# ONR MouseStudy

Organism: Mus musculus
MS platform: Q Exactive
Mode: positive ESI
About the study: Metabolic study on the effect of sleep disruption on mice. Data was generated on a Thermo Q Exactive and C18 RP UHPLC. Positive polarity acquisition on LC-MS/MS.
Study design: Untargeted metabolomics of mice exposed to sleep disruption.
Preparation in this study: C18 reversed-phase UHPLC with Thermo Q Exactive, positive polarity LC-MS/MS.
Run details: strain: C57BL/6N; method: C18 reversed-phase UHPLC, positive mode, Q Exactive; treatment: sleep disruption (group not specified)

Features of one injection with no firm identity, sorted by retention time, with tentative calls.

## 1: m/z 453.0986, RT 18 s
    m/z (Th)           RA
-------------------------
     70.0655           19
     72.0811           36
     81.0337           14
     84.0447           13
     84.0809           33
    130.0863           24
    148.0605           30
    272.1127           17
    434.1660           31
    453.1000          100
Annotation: Fragments with one fitting formula: 84.0809 C5H10N+, 84.0447 C4H6NO+, 72.0811 C4H10N+, 70.0655 C4H8N+. Commonly read as 84.0809 (lysine or pipecolate immonium), 84.0447 (glutamate or glutamine fragment), 70.0655 (proline immonium), though other structures fit. No confident formula. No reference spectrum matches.

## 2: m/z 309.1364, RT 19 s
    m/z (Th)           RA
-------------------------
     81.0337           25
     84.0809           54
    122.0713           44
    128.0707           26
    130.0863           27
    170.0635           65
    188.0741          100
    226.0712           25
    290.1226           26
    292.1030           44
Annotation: [M]+ of C14H21N4O2S; best candidate, uncertain: Cc1ncc(C[n+]2c(CCO)sc(CCO)c2C)c(N)n1. This scan alone may not settle the call.
Peaks:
- 188.0741 C8H14NO2S+
- 170.0635 C8H12NOS+
- 130.0863 C6H12NO2+
- 128.0707 C6H10NO2+
- 122.0713 C6H8N3+
- 84.0809 C5H10N+
- 81.0337 C5H5O+
Structure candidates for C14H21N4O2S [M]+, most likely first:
- Cc1ncc(C[n+]2c(CCO)sc(CCO)c2C)c(N)n1 (0.60)
- not listed (0.40)

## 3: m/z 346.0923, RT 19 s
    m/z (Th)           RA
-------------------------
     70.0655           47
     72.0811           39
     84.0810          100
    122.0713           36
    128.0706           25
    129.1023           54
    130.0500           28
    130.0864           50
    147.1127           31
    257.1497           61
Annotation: Fragments with one fitting formula: 147.1127 C6H15N2O2+, 130.0500 C5H8NO3+, 84.0810 C5H10N+, 72.0811 C4H10N+, 70.0655 C4H8N+. Commonly read as 84.0810 (lysine or pipecolate immonium), 70.0655 (proline immonium), though other structures fit. No confident formula. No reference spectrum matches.

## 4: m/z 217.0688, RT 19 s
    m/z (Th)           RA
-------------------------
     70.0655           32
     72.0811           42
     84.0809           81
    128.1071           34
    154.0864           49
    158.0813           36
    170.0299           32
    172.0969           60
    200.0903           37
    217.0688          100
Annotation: Fragments with one fitting formula: 70.0655 C4H8N+. Commonly read as 70.0655 (proline immonium), though other structures fit. No confident formula. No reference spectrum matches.

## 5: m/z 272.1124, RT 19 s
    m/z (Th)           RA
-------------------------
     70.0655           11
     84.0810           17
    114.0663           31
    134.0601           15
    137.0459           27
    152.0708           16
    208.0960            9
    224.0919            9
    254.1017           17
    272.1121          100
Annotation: Best ion formula, uncertain: C10H19NNaO6+. Another ion of the same compound would help confirm this.

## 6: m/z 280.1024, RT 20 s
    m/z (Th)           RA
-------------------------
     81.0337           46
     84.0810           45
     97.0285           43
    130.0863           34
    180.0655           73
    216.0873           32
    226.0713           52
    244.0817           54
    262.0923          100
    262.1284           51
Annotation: C10H18NO8+; most likely C10H17NO8 as [M+H]+. No structure assigned. This scan alone may not settle the call.
Peaks:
- 262.0923 C10H16NO7+ loss of H2O
- 244.0817 C10H14NO6+ loss of 2 H2O
- 226.0713 C10H12NO5+ loss of 3 H2O
- 216.0873 C9H14NO5+ loss of CH2O2 + H2O
- 180.0655 C9H10NO3+
- 130.0863 C6H12NO2+
- 97.0285 C5H5O2+
- 84.0810 C5H10N+
- 81.0337 C5H5O+
Structure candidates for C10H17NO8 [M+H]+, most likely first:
- O=C(O)CCC(NCC1(O)OCC(O)C1O)C(=O)O (in silico) (0.06)
- O=C(O)CCC(NCC(=O)C(O)C(O)CO)C(=O)O (in silico) (0.03)
- NC(CCC(=O)O)C(=O)OCC1OC(O)C(O)C1O (0.03)
- not listed (0.88)

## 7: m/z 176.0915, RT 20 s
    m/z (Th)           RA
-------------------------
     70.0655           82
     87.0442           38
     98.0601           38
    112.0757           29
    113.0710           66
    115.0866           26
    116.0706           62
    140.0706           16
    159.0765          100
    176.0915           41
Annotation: C7H14NO4+; most likely C7H13NO4 as [M+H]+. No structure assigned.
Peaks:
- 176.0915 C7H14NO4+ (precursor)
- 140.0706 C7H10NO2+ loss of 2 H2O
- 116.0706 C5H10NO2+ loss of C2H4O2
- 112.0757 C6H10NO+ loss of CH2O2 + H2O
- 98.0601 C5H8NO+ loss of C2H6O3
- 87.0442 C4H7O2+ loss of C3H7NO2
- 70.0655 C4H8N+
Structure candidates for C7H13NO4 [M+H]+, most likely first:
- CC(CC(=O)O)NC(C)C(=O)O (0.24)
- Spermidic acid, O=C(O)CCCNCCC(=O)O (0.11)
- not listed (0.65)

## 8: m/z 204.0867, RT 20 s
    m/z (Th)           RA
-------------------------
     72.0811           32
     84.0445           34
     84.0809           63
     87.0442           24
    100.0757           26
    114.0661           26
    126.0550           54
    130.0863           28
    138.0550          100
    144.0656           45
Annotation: [M+H-H2O]+ of C8H15NO6; probably N-acetylglucosamine, CC(=O)NC1C(O)OC(CO)C(O)C1O or a near isomer. Likely class: Organooxygen compounds.
Peaks:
- 144.0656 C6H10NO3+ loss of C2H4O2
- 138.0550 C7H8NO2+ loss of CH6O3
- 130.0863 C6H12NO2+ loss of C2H2O3
- 126.0550 C6H8NO2+ loss of C2H6O3
- 100.0757 C5H10NO+
- 87.0442 C4H7O2+
- 84.0809 C5H10N+
- 84.0445 C4H6NO+
- 72.0811 C4H10N+
Structure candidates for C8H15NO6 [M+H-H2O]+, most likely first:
- N-acetylglucosamine, CC(=O)NC1C(O)OC(CO)C(O)C1O (0.42)
- N-Acetyl-D-Mannosamine, CC(=O)NC(C=O)C(O)C(O)C(O)CO (0.05)
- CC(=O)NC1C(O)C(O)OC(CO)C1O (0.04)
- not listed (0.49)

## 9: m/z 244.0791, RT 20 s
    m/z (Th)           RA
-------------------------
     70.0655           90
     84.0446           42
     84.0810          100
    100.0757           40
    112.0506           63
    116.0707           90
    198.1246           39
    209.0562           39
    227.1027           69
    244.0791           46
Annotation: Composition C8H15NNaO6+; not identified further. This scan alone may not settle the call.

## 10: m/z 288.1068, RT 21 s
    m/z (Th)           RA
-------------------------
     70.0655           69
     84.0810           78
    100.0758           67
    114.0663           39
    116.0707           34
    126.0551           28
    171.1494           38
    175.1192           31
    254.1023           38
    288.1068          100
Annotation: Losses from the precursor: C6H10O5 to 126.0551. Tentative formulas, best first: C12H18NO7+, score 0.89. Top candidate: [M+H]+ of C12H17NO7. Assuming C12H18NO7+: peaks explained: 126.0551 C6H8NO2+, 116.0707 C5H10NO2+, 100.0758 C5H10NO+, 84.0810 C5H10N+, 70.0655 C4H8N+. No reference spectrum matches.

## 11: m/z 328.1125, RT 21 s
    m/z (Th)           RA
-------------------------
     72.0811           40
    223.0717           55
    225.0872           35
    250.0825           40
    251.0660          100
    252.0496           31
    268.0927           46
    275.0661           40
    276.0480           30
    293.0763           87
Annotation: Likely metal adduct ion.

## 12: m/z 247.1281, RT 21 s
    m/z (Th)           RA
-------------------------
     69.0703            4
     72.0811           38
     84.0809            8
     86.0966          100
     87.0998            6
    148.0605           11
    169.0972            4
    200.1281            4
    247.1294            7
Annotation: C10H19N2O5+; most likely C10H18N2O5 as [M+H]+. No structure assigned. Likely class: Carboxylic acids and derivatives.
Peaks:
- 247.1294 C10H19N2O5+ (precursor)
- 169.0972 C8H13N2O2+ loss of C2H6O3
- 148.0605 C5H10NO4+ loss of C5H9NO
- 86.0966 C5H12N+
- 84.0809 C5H10N+
- 72.0811 C4H10N+
- 69.0703 C5H9+
Structure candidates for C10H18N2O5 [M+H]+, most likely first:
- Ile-Asp, CCC(C)C(N)C(=O)NC(CC(=O)O)C(=O)O (0.13)
- Leu-Asp, CC(C)CC(N)C(=O)NC(CC(=O)O)C(=O)O (0.11)
- Asp-Ile, CCC(C)C(NC(=O)C(N)CC(=O)O)C(=O)O (0.07)
- not listed (0.69)

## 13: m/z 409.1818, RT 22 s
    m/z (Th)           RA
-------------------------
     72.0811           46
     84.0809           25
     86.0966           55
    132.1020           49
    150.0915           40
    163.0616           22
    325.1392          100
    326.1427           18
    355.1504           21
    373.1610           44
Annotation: C16H29N2O10+; most likely C16H28N2O10 as [M+H]+. No structure assigned. Likely class: Carboxylic acids and derivatives. This scan alone may not settle the call.
Peaks:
- 373.1610 C16H25N2O8+ loss of 2 H2O
- 355.1504 C16H23N2O7+ loss of 3 H2O
- 325.1392 C15H21N2O6+ loss of CH8O4
- 150.0915 C9H12NO+
- 132.1020 C6H14NO2+
- 86.0966 C5H12N+
- 84.0809 C5H10N+
- 72.0811 C4H10N+

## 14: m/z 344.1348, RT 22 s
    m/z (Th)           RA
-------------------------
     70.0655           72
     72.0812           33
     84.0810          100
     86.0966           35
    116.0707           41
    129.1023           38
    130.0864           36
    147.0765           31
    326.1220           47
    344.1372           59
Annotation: Fragments with one fitting formula: 116.0707 C5H10NO2+, 86.0966 C5H12N+, 84.0810 C5H10N+, 72.0812 C4H10N+, 70.0655 C4H8N+. Commonly read as 86.0966 (leucine or isoleucine immonium), 84.0810 (lysine or pipecolate immonium), 70.0655 (proline immonium), though other structures fit. No confident formula. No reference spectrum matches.

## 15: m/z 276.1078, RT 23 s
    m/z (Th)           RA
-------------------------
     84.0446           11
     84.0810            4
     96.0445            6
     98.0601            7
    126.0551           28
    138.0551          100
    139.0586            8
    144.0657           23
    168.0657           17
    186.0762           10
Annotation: [M+H-H2O]+ of C11H19NO8, probably N-Acetylmuramic Acid, CC(=O)NC1C(O)OC(CO)C(O)C1OC(C)C(=O)O. Likely class: Organooxygen compounds.
Peaks:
- 186.0762 C8H12NO4+ loss of C3H6O3
- 168.0657 C8H10NO3+
- 144.0657 C6H10NO3+
- 138.0551 C7H8NO2+
- 126.0551 C6H8NO2+
- 98.0601 C5H8NO+
- 96.0445 C5H6NO+
- 84.0810 C5H10N+
- 84.0446 C4H6NO+
Structure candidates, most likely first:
- N-Acetylmuramic Acid, CC(=O)NC1C(O)OC(CO)C(O)C1OC(C)C(=O)O as [M+H-H2O]+ (0.71)
- CC(O)=NC1C2OCC(O2)C(O)C1OC(C)C(=O)O as [M+H]+ (0.17)
- not listed (0.12)

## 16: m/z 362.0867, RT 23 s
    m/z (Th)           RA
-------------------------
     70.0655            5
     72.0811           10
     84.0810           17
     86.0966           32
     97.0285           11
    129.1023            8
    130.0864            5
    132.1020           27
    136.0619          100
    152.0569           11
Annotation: Best ion formula, uncertain: C11H17N5O7P+.
Peaks:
- 152.0569 C5H6N5O+
- 136.0619 C5H6N5+
- 132.1020 C6H14NO2+
- 130.0864 C6H12NO2+
- 129.1023 C6H13N2O+
- 97.0285 C5H5O2+
- 86.0966 C5H12N+
- 84.0810 C5H10N+
- 72.0811 C4H10N+
- 70.0655 C4H8N+
Structure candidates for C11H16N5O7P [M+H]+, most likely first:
- COP(=O)(O)OCC1OC(n2cnc3c(N)ncnc32)C(O)C1O (0.09)
- 2'-O-methyladenosine 5'-monophosphate, COC1C(O)C(COP(=O)(O)O)OC1n1cnc2c(N)ncnc21 (0.04)
- not listed (0.87)

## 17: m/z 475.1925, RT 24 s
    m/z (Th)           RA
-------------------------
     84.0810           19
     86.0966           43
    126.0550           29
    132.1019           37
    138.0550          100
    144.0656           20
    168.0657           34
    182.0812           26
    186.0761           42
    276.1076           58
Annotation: Fragments with one fitting formula: 144.0656 C6H10NO3+, 86.0966 C5H12N+, 84.0810 C5H10N+. Commonly read as 86.0966 (leucine or isoleucine immonium), 84.0810 (lysine or pipecolate immonium), though other structures fit. Tentative formulas, best first: C20H31N2O11+, score 0.24. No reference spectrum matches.

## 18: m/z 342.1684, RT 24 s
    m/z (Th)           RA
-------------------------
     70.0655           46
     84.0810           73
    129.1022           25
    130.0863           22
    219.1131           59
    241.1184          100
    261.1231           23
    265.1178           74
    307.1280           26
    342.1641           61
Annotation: Likely metal adduct ion.

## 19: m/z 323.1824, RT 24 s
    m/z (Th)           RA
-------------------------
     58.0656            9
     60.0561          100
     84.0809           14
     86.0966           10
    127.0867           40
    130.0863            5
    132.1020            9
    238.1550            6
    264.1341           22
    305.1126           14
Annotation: Fragments with one fitting formula: 86.0966 C5H12N+, 84.0809 C5H10N+, 58.0656 C3H8N+. No confident formula. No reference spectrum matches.

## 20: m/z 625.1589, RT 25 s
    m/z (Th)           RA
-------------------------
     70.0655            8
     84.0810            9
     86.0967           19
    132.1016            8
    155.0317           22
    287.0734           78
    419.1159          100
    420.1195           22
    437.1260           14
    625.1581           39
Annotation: Fragments with one fitting formula: 86.0967 C5H12N+, 84.0810 C5H10N+, 70.0655 C4H8N+. Commonly read as 86.0967 (leucine or isoleucine immonium), though other structures fit. No confident formula. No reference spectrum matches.

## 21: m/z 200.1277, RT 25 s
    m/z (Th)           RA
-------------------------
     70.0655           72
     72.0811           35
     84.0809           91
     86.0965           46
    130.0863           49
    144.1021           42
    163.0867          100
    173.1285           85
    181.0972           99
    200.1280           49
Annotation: Best ion formula, uncertain: C10H18NO3+.
Peaks:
- 200.1280 C10H18NO3+ (precursor)
- 144.1021 C7H14NO2+ loss of C3H4O
- 130.0863 C6H12NO2+ loss of C4H6O
- 86.0965 C5H12N+
- 84.0809 C5H10N+
- 72.0811 C4H10N+
- 70.0655 C4H8N+

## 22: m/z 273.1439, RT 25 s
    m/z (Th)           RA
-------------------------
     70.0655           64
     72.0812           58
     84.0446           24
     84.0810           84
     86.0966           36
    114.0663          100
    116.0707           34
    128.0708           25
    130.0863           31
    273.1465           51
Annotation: C12H21N2O5+; most likely C12H20N2O5 as [M+H]+. No structure assigned. Likely class: Carboxylic acids and derivatives.
Peaks:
- 273.1465 C12H21N2O5+ (precursor)
- 130.0863 C6H12NO2+
- 128.0708 C6H10NO2+
- 116.0707 C5H10NO2+
- 86.0966 C5H12N+
- 84.0810 C5H10N+
- 84.0446 C4H6NO+
- 72.0812 C4H10N+
- 70.0655 C4H8N+
Structure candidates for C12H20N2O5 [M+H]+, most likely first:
- NC(CCCCC(=O)O)C(=O)N1CCCC1C(=O)O (0.11)
- not listed (0.89)

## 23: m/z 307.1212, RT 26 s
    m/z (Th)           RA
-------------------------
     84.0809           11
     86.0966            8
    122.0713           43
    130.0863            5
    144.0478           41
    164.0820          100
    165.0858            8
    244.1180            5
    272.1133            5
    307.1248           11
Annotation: C14H19N4O2S+; most likely C14H19N4O2S as [M]+. No structure assigned.
Peaks:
- 307.1248 C14H19N4O2S+ (precursor)
- 164.0820 C8H10N3O+
- 144.0478 C6H10NOS+
- 130.0863 C6H12NO2+
- 122.0713 C6H8N3+
- 86.0966 C5H12N+
- 84.0809 C5H10N+
Structure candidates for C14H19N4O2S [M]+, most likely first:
- CC(=O)Nc1nc(C)ncc1C[n+]1csc(CCO)c1C (in silico) (0.16)
- CC(=O)OCCc1sc[n+](Cc2cnc(C)nc2N)c1C (0.08)
- CC(=O)Nc1ccc(C[n+]2csc(CCO)c2C)c(N)n1 (0.05)
- not listed (0.71)

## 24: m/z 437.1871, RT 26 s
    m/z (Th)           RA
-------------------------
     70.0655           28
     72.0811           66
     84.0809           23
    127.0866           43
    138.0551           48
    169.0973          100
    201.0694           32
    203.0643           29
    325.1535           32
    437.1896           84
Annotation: Fragments with one fitting formula: 84.0809 C5H10N+, 72.0811 C4H10N+, 70.0655 C4H8N+. Commonly read as 84.0809 (lysine or pipecolate immonium), 70.0655 (proline immonium), though other structures fit. Tentative formulas, best first: C18H34N2O6PS+, score 0.10. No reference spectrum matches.

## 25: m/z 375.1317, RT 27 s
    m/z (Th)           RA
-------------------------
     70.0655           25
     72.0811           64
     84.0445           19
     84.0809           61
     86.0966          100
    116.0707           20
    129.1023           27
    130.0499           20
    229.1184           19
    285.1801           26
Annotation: Tentative formulas, best first: C15H24N2O7P+, score 0.62. Top candidate: [M+H]+ of C15H23N2O7P. Assuming C15H24N2O7P+: assigned ions: 130.0499 C5H8NO3+, 129.1023 C6H13N2O+, 116.0707 C5H10NO2+, 86.0966 C5H12N+, 84.0809 C5H10N+, 84.0445 C4H6NO+, 72.0811 C4H10N+, 70.0655 C4H8N+. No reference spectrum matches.

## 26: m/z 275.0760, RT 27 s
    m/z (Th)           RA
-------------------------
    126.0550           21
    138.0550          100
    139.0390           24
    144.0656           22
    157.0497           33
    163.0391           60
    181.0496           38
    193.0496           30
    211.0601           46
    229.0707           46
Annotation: C10H12N4NaO4+; most likely C10H12N4O4 as [M+Na]+. No structure assigned. This scan alone may not settle the call.
Peaks:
- 229.0707 C9H10N4NaO2+ loss of CH2O2
- 211.0601 C9H8N4NaO+ loss of CH2O2 + H2O
- 157.0497 C7H9O4+
- 144.0656 C6H10NO3+
- 139.0390 C7H7O3+
- 138.0550 C7H8NO2+
- 126.0550 C6H8NO2+
Structure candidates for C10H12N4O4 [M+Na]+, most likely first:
- Deoxyinosine, O=c1[nH]cnc2c1ncn2C1CC(O)C(CO)O1 (0.23)
- not listed (0.77)

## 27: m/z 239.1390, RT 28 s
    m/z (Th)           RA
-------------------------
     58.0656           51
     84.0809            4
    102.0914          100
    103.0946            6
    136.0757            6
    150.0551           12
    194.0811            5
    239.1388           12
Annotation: C12H19N2O3+; most likely C12H18N2O3 as [M+H]+. No structure assigned. This scan alone may not settle the call.
Peaks:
- 239.1388 C12H19N2O3+ (precursor)
- 194.0811 C10H12NO3+ loss of C2H7N
- 150.0551 C8H8NO2+ loss of C4H11NO
- 136.0757 C8H10NO+
- 102.0914 C5H12NO+
- 84.0809 C5H10N+
- 58.0656 C3H8N+
Structure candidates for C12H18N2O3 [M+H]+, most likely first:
- 1-(1,3-benzodioxol-5-ylamino)-3-(dimethylamino)propan-2-ol, CN(C)CC(O)CNc1ccc2c(c1)OCO2 (0.15)
- not listed (0.85)

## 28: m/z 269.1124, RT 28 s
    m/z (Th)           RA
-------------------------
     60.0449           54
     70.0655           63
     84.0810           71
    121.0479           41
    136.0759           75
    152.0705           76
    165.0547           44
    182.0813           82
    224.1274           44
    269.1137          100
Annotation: [M+H]+ of C12H16N2O5; probably Ser-Tyr, NC(CO)C(=O)NC(Cc1ccc(O)cc1)C(=O)O or a near isomer. Likely class: Carboxylic acids and derivatives.
Peaks:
- 269.1137 C12H17N2O5+ (precursor)
- 182.0813 C9H12NO3+ loss of C3H5NO2
- 165.0547 C9H9O3+
- 152.0705 C8H10NO2+
- 136.0759 C8H10NO+
- 84.0810 C5H10N+
- 70.0655 C4H8N+
- 60.0449 C2H6NO+
Structure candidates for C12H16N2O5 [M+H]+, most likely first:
- Ser-Tyr, NC(CO)C(=O)NC(Cc1ccc(O)cc1)C(=O)O (0.39)
- not listed (0.61)

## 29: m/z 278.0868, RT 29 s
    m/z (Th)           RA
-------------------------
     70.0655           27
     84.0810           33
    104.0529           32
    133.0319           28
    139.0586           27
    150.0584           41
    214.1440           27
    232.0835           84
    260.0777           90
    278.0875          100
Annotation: Losses from the precursor: H2O to 260.0777. Fragments with one fitting formula: 84.0810 C5H10N+, 70.0655 C4H8N+. Commonly read as 84.0810 (lysine or pipecolate immonium), 70.0655 (proline immonium), though other structures fit. Tentative formulas, best first: C11H20NO3S2+, score 0.11. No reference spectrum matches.

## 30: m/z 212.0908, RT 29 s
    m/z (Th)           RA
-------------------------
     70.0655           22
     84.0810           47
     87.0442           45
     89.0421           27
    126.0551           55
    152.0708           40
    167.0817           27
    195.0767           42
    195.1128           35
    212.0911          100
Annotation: C10H14NO4+; most likely C10H13NO4 as [M+H]+. No structure assigned. This scan alone may not settle the call.
Peaks:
- 212.0911 C10H14NO4+ (precursor)
- 152.0708 C8H10NO2+ loss of C2H4O2
- 126.0551 C6H8NO2+ loss of C4H6O2
- 87.0442 C4H7O2+
- 84.0810 C5H10N+
- 70.0655 C4H8N+

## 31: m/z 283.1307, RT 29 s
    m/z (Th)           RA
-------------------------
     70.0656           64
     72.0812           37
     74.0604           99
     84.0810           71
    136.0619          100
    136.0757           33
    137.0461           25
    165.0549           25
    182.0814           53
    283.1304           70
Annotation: Composition C13H19N2O5+; not identified further. Likely class: Carboxylic acids and derivatives.
Peaks:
- 283.1304 C13H19N2O5+ (precursor)
- 182.0814 C9H12NO3+
- 165.0549 C9H9O3+
- 137.0461 C7H7NO2+•
- 136.0757 C8H10NO+
- 84.0810 C5H10N+
- 74.0604 C3H8NO+
- 72.0812 C4H10N+
- 70.0656 C4H8N+

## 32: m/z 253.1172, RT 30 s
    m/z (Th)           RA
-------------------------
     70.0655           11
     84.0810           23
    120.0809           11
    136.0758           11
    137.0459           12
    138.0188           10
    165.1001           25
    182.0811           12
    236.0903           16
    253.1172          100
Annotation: Best ion formula, uncertain: C12H17N2O4+.
Peaks:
- 253.1172 C12H17N2O4+ (precursor)
- 236.0903 C12H14NO4+ loss of NH3
- 182.0811 C9H12NO3+ loss of C3H5NO
- 138.0188 C6H4NO3+
- 136.0758 C8H10NO+
- 120.0809 C8H10N+
- 84.0810 C5H10N+
- 70.0655 C4H8N+

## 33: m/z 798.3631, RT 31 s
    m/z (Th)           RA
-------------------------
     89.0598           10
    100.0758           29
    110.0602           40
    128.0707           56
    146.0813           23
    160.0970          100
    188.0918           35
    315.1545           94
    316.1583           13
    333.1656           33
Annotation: Fragments with one fitting formula: 146.0813 C6H12NO3+, 89.0598 C4H9O2+. No confident formula. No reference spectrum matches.

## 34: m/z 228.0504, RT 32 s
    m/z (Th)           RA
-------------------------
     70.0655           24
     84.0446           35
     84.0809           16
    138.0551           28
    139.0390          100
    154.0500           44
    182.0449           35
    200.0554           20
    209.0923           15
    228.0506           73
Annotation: Best ion formula, uncertain: C9H10NO6+.
Peaks:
- 228.0506 C9H10NO6+ (precursor)
- 200.0554 C8H10NO5+ loss of CO
- 182.0449 C8H8NO4+ loss of CH2O2
- 154.0500 C7H8NO3+ loss of C2H2O3
- 139.0390 C7H7O3+ loss of C2H3NO3
- 138.0551 C7H8NO2+ loss of C2H2O4
- 84.0446 C4H6NO+
